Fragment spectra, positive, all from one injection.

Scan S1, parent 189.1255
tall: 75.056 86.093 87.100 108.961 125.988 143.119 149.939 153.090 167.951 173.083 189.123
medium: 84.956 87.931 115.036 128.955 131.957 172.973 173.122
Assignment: Mass differences fit CH2O2 to 143.119. Fragments with one fitting formula: 75.056 C2H7N2O+. Elutes at 0.8 min.

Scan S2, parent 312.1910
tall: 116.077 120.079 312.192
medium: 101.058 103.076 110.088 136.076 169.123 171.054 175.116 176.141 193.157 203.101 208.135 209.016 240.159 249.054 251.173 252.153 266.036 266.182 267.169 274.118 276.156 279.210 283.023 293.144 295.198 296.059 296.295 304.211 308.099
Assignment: Mass differences fit CH3NO to 267.169. Fragments with one fitting formula: 103.076 C5H11O2+. Elutes at 2.2 min.

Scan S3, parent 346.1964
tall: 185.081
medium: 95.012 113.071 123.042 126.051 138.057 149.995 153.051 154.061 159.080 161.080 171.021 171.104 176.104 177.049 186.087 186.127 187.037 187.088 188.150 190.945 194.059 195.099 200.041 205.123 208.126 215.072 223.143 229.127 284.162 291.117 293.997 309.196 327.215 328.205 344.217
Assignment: Ranked ion formulas (unconfirmed): C15H28N3O6+ (score 0.08, explains 74%). Elutes at 2.2 min.

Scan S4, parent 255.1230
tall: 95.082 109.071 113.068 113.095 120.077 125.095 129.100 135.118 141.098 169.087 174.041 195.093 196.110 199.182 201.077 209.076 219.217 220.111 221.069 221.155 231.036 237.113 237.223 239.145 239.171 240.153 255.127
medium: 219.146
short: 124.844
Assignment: Mass differences fit H2O to 237.113, HCl to 219.146. Fragments with one fitting formula: 135.118 C10H15+. Elutes at 2.7 min.

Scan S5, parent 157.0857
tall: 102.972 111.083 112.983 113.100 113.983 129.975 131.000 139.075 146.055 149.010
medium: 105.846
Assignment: Composition C8H13O3+; not identified further. This ion alone may not settle the call. Some main peaks are unassigned, so the spectrum may be mixed. Elutes at 2.8 min.

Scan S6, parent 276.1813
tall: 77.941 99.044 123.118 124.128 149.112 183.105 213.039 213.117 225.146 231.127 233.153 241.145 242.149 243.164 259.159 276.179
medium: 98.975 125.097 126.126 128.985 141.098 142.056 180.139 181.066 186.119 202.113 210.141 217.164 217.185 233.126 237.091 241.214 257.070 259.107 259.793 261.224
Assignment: Mass differences fit H2O + NH3 to 241.145. Fragments with one fitting formula: 125.097 C8H13O+. Elutes at 2.9 min.

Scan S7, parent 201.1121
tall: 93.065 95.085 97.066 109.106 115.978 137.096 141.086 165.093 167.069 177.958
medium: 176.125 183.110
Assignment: Ion formula probably C10H17O4+. Elutes at 3.5 min.

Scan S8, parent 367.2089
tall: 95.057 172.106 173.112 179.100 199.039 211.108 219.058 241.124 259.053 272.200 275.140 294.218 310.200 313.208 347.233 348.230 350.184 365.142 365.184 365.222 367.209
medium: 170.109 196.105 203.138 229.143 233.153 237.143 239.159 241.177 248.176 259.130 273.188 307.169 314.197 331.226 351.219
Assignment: Ion formula probably C20H31O6+. This spectrum alone may not be enough to confirm it. Some main peaks are unassigned, so the spectrum may be mixed. Elutes at 4.6 min.

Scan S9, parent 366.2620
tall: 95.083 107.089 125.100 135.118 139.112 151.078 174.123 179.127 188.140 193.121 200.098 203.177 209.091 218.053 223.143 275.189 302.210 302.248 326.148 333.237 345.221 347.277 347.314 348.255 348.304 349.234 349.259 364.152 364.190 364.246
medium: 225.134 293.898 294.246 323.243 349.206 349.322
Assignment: Mass differences fit NH3 to 349.234. Fragments with one fitting formula: 135.118 C10H15+. Elutes at 5.2 min.

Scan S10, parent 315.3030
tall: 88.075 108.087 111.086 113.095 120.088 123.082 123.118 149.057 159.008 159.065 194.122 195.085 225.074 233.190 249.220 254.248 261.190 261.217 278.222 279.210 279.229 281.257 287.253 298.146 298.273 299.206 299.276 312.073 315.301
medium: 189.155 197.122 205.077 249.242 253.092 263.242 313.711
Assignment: Fragments with one fitting formula: 123.118 C9H15+, 88.075 C4H10NO+. Elutes at 5.2 min.

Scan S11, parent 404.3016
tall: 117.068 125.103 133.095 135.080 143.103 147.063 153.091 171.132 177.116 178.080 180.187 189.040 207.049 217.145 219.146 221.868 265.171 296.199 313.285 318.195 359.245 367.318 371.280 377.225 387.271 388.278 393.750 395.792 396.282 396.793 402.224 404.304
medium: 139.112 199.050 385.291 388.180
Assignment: Mass differences fit C2H7N to 359.245. Ranked ion formulas (unconfirmed): C21H42NO6+ (score 0.32, explains 44%). Elutes at 7.1 min.

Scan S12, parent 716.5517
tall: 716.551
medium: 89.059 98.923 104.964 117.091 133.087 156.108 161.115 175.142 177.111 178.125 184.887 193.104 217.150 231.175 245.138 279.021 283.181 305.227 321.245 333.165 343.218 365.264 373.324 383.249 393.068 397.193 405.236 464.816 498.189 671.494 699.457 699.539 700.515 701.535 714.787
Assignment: Ion formula probably C36H78NO12+. A better scan would help confirm this. Elutes at 7.5 min.

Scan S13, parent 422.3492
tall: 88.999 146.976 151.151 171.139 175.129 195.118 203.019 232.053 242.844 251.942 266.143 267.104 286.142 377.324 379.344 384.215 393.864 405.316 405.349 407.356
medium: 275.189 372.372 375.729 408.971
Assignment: Mass differences fit HNCO to 379.344. Fragments with one fitting formula: 171.139 C10H19O2+. Elutes at 7.8 min.

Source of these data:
Sample origin: Homo sapiens
Acquired on: maXis
Study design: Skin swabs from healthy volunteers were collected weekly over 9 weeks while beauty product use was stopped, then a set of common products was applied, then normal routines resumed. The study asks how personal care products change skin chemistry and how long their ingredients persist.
Method: C18 positive ESI, maXis Q-TOF
Material: skin swab, Face
Clinical group: healthy
Treatment: personal products resumed
Time: week 9
Study: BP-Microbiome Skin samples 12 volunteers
